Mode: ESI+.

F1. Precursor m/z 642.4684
101.0597	1
107.0854	1
109.0648	1
109.1013	1
120.0443	1
121.1013	1
123.0803	2	C8H11O+
163.1112	1
211.0933	1
226.2166	1
229.0852	1
265.2274	2	C16H29N2O+
282.2538	38	C16H32N3O+
283.2572	3
313.1072	2	C18H17O5+
386.3534	2	C25H44N3+
404.3636	25	C25H46N3O+
405.3667	4
430.3803	1
495.4052	1
500.1892	1
570.9554	1
605.4709	3
606.4417	1
606.4807	1
623.4810	2
624.4570	23	C34H62N3O7+ loss of H2O
625.4610	6
642.4682	100	C34H64N3O8+ (precursor)
Interpretation: Tentative composition C34H64N3O8+. Estimated probability 0.53. Eluted at 5.3 min.

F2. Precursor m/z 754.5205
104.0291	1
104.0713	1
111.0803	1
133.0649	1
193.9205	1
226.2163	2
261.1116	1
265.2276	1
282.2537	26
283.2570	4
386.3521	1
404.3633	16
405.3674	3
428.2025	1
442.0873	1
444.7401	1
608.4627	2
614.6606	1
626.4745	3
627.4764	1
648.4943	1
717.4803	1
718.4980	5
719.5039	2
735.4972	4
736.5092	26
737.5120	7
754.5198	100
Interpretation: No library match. No formula scored well. Neutral losses: H2O to 736.5092, 2 H2O to 718.4980. Eluted at 5.2 min.

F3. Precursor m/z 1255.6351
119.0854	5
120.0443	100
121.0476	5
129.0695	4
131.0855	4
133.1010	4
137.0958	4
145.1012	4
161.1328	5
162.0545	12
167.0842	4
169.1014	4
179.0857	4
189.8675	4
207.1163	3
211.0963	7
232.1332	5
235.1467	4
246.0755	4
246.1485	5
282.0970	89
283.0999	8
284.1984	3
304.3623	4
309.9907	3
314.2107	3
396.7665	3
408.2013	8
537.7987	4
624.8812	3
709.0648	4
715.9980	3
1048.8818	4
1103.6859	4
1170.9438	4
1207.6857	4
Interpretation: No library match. No formula scored well. Small ions: 161.1328 C12H17+, 119.0854 C9H11+. Eluted at 5.2 min.

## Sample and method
Mass spectrometer: Q Exactive
Sample metadata: method: C18 reversed phase, positive mode DDA, Q Exactive; run type: pooled QC
Title: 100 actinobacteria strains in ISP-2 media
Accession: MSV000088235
